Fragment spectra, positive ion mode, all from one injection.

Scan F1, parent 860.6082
262.2523 (12.5) (C18H32N+)
500.4817 (7.2) (C34H62NO+)
518.4926 (51.0) (C34H64NO2+)
536.5026 (9.7) (C34H66NO3+)
680.5488 (2.7)
802.5447 (3.4)
842.5975 (62.0) (C46H84NO12+ (H2O lost))
860.6085 (100.0) (C46H86NO13+ precursor)
Call: A weak lead: Hex2Cer 34:2;O2, C46H85NO13, [M+H]+. Confidence 0.82. Observed at 5.4 min.

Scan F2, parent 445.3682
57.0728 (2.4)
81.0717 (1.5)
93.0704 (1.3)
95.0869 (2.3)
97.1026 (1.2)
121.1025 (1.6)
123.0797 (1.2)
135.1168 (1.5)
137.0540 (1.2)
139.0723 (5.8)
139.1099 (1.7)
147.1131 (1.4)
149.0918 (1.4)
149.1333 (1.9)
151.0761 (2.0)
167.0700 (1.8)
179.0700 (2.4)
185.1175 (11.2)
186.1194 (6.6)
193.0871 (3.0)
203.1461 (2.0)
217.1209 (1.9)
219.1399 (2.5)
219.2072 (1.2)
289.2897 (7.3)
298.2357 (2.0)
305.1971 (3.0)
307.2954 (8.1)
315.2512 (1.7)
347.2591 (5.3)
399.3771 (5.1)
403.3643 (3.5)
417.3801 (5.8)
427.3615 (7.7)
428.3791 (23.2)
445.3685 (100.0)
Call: Best ion formula, uncertain: C29H49O3+. Observed at 5.5 min.

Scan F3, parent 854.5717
184.0724 (10.1) (C5H15NO4P+)
577.5170 (17.2) (C37H69O4+)
671.4935 (0.7)
794.4939 (1.2)
795.4796 (0.7)
836.6163 (2.5)
837.5509 (2.5) (C43H82O13P+ (NH3 lost))
854.5690 (100.0) (C43H85NO13P+ precursor)
Call: Best ion formula, uncertain: C43H85NO13P+. Confidence 0.59. Observed at 5.7 min.

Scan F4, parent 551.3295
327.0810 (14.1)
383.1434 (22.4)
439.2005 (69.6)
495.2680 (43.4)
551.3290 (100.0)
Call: Best ion formula, uncertain: C34H48O4P+. Another ion of the same compound would help confirm this. Observed at 5.6 min.

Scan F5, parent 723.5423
540.4760 (20.7)
664.4691 (34.3) (C36H68NNaO6P+ (C3H9N lost))
723.5412 (100.0) (C39H77N2NaO6P+ precursor)
Call: A weak lead: SM 34:2;O2, C39H77N2O6P, [M+Na]+. Confidence 0.55. Observed at 5.3 min.

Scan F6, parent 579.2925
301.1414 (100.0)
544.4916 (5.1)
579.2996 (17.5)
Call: Composition C32H44NaO8+; not identified further. A better scan would help confirm this. Confidence 0.96. Observed at 5.5 min.

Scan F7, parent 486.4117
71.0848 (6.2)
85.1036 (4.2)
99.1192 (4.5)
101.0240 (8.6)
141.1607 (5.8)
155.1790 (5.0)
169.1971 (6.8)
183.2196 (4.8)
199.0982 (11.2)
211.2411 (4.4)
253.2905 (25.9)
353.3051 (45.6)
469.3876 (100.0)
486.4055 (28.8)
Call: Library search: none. No formula scored well. Low-mass fragments fit 155.1790 C11H23+, 71.0848 C5H11+. Observed at 5.7 min.

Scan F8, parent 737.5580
554.4899 (11.8)
678.4836 (18.0) (C37H70NNaO6P+ (C3H9N lost))
737.5522 (100.0) (C40H79N2NaO6P+ precursor)
Call: Likely formula C40H79N2O6P ([M+Na]+, ion C40H79N2NaO6P+). Confidence 0.99. Observed at 5.7 min.

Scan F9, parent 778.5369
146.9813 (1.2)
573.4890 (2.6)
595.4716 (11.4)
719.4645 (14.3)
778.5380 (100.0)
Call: Best ion formula, uncertain: C42H78NNaO8P+. Observed at 5.7 min.

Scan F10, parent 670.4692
119.0855 (18.9) (C9H11+)
519.3693 (4.7)
653.4423 (100.0) (C40H61O7+ (NH3 lost))
670.4689 (49.4) (C40H64NO7+ precursor)
Call: Likely formula C40H60O7 ([M+NH4]+, ion C40H64NO7+). Confidence 0.79. Observed at 5.4 min.
Possible structures for C40H60O7 [M+NH4]+ (probability): 0.30 CCCCCCCCCCCCCCCCCC(=O)OCC(O)C1OC(c2ccc(C)cc2)OC2COC(c3ccc(C)cc3)OC21; 0.03 CCCCCCCCCCCCCCCCCC(=O)OCC(O)C1OC(c2ccc(C)c(C)c2)OC2COC(c3ccccc3)OC21 (in silico); 0.03 CCCCCCCCCCCCCCCC(=O)OCC(O)C1OC(c2ccc(CC)cc2)OC2COC(c3ccc(CC)cc3)OC21 (in silico); 0.64 other

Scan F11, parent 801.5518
219.1744 (64.2) (C15H23O+)
784.5223 (12.5) (C48H70N3O6+ (NH3 lost))
801.5553 (100.0) (C48H73N4O6+ precursor)
Call: Tentatively Irganox 3114, CC(C)(C)c1cc(Cn2c(=O)n(Cc3cc(C(C)(C)C)c(O)c(C(C)(C)C)c3)c(=O)n(Cc3cc(C(C)(C)C)c(O)c(C(C)(C)C)c3)c2=O)cc(C(C)(C)C)c1O (C48H69N3O6, [M+NH4]+). Class: Benzene and substituted derivatives. Confidence 0.64. Observed at 5.7 min.
Possible structures for C48H69N3O6 [M+NH4]+ (probability): 0.64 Irganox 3114, CC(C)(C)c1cc(Cn2c(=O)n(Cc3cc(C(C)(C)C)c(O)c(C(C)(C)C)c3)c(=O)n(Cc3cc(C(C)(C)C)c(O)c(C(C)(C)C)c3)c2=O)cc(C(C)(C)C)c1O; 0.36 other

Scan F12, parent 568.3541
327.0776 (7.7) (C18H16O4P+)
383.1418 (12.1)
439.2024 (40.9) (C26H32O4P+ (C8H19N lost))
495.2655 (31.0) (C30H40O4P+ (C4H11N lost))
551.3267 (100.0) (C34H48O4P+ (NH3 lost))
568.3607 (12.9)
Call: Likely formula C34H47O4P ([M+NH4]+, ion C34H51NO4P+). Confidence 0.90. Observed at 5.6 min.
Possible structures for C34H47O4P [M+NH4]+ (probability): 0.22 bis(2,4-ditert-butylphenyl) phenyl phosphate, CC(C)(C)c1ccc(OP(=O)(Oc2ccccc2)Oc2ccc(C(C)(C)C)cc2C(C)(C)C)c(C(C)(C)C)c1; 0.12 CC(C)(C)c1ccc(OP(=O)(Oc2ccc(C(C)(C)C)cc2)Oc2ccc(C(C)(C)C)cc2C(C)(C)C)cc1 (in silico); 0.66 other

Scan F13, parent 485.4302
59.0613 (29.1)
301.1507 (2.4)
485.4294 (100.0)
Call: Best ion formula, uncertain: C28H57N2O4+. Another ion of the same compound would help confirm this. Observed at 5.5 min.

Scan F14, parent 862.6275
264.2688 (19.4) (C18H34N+)
502.4962 (8.3) (C34H64NO+)
520.5063 (79.2) (C34H66NO2+)
538.5175 (12.6) (C34H68NO3+)
844.6129 (82.8) (C46H86NO12+ (H2O lost))
862.6230 (100.0) (C46H88NO13+ precursor)
Call: A weak lead: Hex2Cer 34:1;O2, C46H87NO13, [M+H]+. Confidence 0.67. Observed at 5.9 min.

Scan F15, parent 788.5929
184.0722 (13.2) (C5H15NO4P+)
730.5390 (100.0) (C40H77NO8P+ (C2H6N2 lost))
788.5902 (33.2) (C42H83N3O8P+ precursor)
Call: Best ion formula, uncertain: C42H83N3O8P+. Confidence 0.58. Observed at 5.6 min.
Possible structures for C42H82N3O8P [M+H]+ (probability): 0.14 CCCCCCCCCCCCCCCC(=O)OCC(COP(=O)([O-])OCC[N+](C)(C)C)OC(=O)CCCCCCCCCCCCC1(CCCC)N=N1; 0.05 CCCCCCCCCCCCCCCCCC(=O)OCC(COP(=O)([O-])OCC[N+](C)(C)C)OC(=O)CCCCCCCCCCC1(CCCC)N=N1; 0.03 CCCCCCCCCCCCCCCCCC(=O)OCC(COP(=O)([O-])OCC[N+](C)(C)C)OC(=O)CCCCC1(CCCCCCCCCC)N=N1; 0.78 other

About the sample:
Sample: method: reversed-phase LC-MS QTOF positive mode; run type: pooled QC
Data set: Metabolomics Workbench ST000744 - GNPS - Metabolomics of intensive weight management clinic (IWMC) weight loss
